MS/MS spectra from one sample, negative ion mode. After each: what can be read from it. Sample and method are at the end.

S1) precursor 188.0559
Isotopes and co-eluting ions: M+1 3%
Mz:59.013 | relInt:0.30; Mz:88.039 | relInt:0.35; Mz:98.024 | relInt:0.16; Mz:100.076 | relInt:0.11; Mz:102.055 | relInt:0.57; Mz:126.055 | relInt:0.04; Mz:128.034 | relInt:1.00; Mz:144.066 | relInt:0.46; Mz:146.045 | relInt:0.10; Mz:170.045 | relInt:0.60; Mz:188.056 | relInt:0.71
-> Best ion formula, uncertain: C7H10NO5-. A better scan would help confirm this. Elutes at 676 s.

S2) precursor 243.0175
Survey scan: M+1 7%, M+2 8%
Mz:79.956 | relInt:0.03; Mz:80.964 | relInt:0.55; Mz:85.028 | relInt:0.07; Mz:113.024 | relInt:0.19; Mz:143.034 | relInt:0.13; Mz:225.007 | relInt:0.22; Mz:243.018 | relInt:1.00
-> Mass differences fit H2O to 225.007, C6H10O5 to 80.964. No formula scored well. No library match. Elutes at 705 s.

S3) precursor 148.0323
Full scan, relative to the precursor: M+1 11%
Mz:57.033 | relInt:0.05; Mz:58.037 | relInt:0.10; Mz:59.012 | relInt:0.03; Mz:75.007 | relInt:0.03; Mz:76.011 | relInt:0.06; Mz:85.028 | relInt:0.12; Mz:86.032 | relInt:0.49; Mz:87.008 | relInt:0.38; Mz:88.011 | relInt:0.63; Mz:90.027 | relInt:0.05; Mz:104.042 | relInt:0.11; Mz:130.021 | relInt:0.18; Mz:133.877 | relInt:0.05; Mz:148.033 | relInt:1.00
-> Mass differences fit H2O to 130.021, CO2 to 104.042, C2H4O2 to 88.011. No formula scored well. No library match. Elutes at 715 s.

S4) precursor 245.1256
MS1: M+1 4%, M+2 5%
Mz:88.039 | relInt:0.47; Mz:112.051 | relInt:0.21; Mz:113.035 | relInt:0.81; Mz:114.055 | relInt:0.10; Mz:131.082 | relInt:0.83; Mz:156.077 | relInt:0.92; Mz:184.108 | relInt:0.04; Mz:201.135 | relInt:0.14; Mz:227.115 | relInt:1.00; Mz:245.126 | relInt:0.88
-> Mass differences fit H2O to 227.115, CO2 to 201.135. No formula scored well. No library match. Elutes at 809 s.

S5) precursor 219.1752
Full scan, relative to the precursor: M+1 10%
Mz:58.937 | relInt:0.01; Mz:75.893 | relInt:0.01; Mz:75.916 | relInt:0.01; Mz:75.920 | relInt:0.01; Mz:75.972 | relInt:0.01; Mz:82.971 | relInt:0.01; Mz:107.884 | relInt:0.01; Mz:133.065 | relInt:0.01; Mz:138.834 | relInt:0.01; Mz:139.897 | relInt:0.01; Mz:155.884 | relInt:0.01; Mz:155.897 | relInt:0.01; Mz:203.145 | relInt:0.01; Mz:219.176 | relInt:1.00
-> Best ion formula, uncertain: C15H23O-. A better scan would help confirm this. Elutes at 1213 s.

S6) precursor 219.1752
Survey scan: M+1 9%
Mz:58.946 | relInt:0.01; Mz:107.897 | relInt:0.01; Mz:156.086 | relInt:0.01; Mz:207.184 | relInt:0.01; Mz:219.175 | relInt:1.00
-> Best ion formula, uncertain: C15H23O-. Elutes at 1290 s.

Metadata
Source: Homo sapiens
Instrument: Thermo Q Exactive HF hybrid Orbitrap
Study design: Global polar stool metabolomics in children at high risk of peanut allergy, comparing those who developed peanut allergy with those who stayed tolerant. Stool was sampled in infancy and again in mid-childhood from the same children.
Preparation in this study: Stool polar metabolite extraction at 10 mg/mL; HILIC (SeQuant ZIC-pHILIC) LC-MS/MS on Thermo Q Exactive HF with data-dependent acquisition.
Time: infancy
Material: feces
Clinical group: not peanut allergic (tolerant)
Sample: chromatography: HILIC; SeQuant ZIC-pHILIC (150 x 2.1 mm,5um)
Project: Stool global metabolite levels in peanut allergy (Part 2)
